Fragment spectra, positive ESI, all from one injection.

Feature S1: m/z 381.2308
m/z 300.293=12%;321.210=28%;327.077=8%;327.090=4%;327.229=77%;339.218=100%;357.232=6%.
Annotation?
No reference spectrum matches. No formula scored well. Mass differences fit C2H2O to 339.218, C2H4O2 to 321.210. Elutes at 152 s.

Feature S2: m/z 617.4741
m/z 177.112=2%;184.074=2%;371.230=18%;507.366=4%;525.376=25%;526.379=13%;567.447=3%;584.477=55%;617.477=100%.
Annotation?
Ion formula C36H66NaO6+; adduct and structure open. Another ion of the same compound would help confirm this. Elutes at 135 s.

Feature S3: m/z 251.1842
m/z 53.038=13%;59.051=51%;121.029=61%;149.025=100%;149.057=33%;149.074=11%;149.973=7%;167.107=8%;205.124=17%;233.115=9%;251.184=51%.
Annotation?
Best ion formula, uncertain: C12H27O5+. The call may need more than this one scan. Much of the strong signal is not assigned to this ion. Elutes at 131 s.

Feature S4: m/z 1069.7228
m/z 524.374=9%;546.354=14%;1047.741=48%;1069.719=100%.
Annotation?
Best ion formula, uncertain: C52H108N2NaO14P2+. Elutes at 138 s.

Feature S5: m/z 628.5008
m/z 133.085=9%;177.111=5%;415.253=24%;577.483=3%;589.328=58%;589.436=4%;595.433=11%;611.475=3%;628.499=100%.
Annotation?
Ion formula C32H70NO10+; adduct and structure open. Elutes at 132 s.

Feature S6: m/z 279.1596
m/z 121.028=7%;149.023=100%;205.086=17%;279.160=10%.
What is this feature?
[M+H]+ of C16H22O4; a weak lead is Dibutyl phthalate, CCCCOC(=O)c1ccccc1C(=O)OCCCC or something close to it. Elutes at 131 s.
Possible structures for C16H22O4 [M+H]+ (probability): Dibutyl phthalate, CCCCOC(=O)c1ccccc1C(=O)OCCCC 41% | Octyl hydrogen phthalate, CCCCCCCCOC(=O)c1ccccc1C(=O)O 10% | Diisobutyl phthalate, CC(C)COC(=O)c1ccccc1C(=O)OCC(C)C 8% | Butyl isobutyl phthalate, CCCCOC(=O)c1ccccc1C(=O)OCC(C)C 8% | other 33%
Annotated peaks: m/z 279.160 C16H23O4+ precursor | m/z 205.086 C12H13O3+ (C4H10O lost) | m/z 149.023 C8H5O3+ | m/z 121.028 C7H5O2+

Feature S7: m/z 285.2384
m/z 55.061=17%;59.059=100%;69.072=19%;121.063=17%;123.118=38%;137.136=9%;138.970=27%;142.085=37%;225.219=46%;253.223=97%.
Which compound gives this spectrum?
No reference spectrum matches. No formula scored well. Small ions: 123.118 C9H15+, 59.059 C2H7N2+. Elutes at 133 s.

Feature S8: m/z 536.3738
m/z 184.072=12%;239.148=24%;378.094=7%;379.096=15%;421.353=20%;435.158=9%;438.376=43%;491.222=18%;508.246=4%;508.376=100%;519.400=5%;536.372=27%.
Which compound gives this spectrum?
Tentatively the lipid PC O-19:1 (C27H54NO7P, [M+H]+). Elutes at 129 s.

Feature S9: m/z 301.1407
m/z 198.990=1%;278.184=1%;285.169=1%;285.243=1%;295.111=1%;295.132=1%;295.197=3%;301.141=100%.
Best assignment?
Best ion formula, uncertain: C16H22NaO4+. This scan alone may not settle the call. Elutes at 133 s.

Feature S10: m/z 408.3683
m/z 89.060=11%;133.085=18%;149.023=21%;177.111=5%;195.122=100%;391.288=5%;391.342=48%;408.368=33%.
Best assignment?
[M+NH4]+ of C22H46O5; a weak lead is 2-[2-[2-(2-tetradecoxyethoxy)ethoxy]ethoxy]ethanol, CCCCCCCCCCCCCCOCCOCCOCCOCCO or something close to it. Likely class: Organooxygen compounds. Elutes at 155 s.
Possible structures for C22H46O5 [M+NH4]+ (probability): 2-[2-[2-(2-tetradecoxyethoxy)ethoxy]ethoxy]ethanol, CCCCCCCCCCCCCCOCCOCCOCCOCCO 50% | other 50%
Annotated peaks: m/z 408.368 C22H50NO5+ precursor | m/z 391.342 C22H47O5+ (NH3 lost) | m/z 195.122 C8H19O5+

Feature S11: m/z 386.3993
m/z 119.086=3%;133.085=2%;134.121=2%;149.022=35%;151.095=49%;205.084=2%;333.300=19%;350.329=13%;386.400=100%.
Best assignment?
Best ion formula, uncertain: C24H52NO2+. Much of the strong signal is not assigned to this ion. Elutes at 131 s.

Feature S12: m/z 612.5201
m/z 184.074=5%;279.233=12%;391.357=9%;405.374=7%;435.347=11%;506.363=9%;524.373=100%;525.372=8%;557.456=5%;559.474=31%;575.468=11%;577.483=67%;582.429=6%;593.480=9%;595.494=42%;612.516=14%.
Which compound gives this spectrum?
C36H70NO6+; most likely C36H66O6 as [M+NH4]+. No structure assigned. Elutes at 137 s.
Annotated peaks: m/z 612.516 C36H70NO6+ precursor | m/z 595.494 C36H67O6+ (NH3 lost) | m/z 577.483 C36H65O5+ (H2O + NH3 lost) | m/z 559.474 C36H63O4+ (2 H2O + NH3 lost) | m/z 405.374 C27H49O2+ | m/z 391.357 C26H47O2+ | m/z 279.233 C18H31O2+

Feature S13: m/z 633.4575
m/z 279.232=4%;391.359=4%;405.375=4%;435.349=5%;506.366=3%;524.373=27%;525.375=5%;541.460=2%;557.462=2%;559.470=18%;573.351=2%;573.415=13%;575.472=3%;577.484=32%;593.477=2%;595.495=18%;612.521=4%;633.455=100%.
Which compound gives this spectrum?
Best ion formula, uncertain: C32H66NaO10+. Another ion of the same compound would help confirm this. Much of the strong signal is not assigned to this ion. Elutes at 137 s.

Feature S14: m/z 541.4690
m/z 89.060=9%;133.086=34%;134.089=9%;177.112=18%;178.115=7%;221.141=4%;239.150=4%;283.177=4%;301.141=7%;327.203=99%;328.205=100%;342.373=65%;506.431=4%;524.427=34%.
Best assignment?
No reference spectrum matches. No formula scored well. Small ions: 133.086 C6H13O3+, 89.060 C4H9O2+. Commonly read as 133.086 (polyethylene glycol unit), though other structures fit. Elutes at 143 s.

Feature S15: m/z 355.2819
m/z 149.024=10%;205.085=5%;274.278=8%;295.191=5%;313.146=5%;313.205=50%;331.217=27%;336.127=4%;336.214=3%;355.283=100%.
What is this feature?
Best ion formula, uncertain: C19H40NaO4+. Another ion of the same compound would help confirm this. Elutes at 136 s.

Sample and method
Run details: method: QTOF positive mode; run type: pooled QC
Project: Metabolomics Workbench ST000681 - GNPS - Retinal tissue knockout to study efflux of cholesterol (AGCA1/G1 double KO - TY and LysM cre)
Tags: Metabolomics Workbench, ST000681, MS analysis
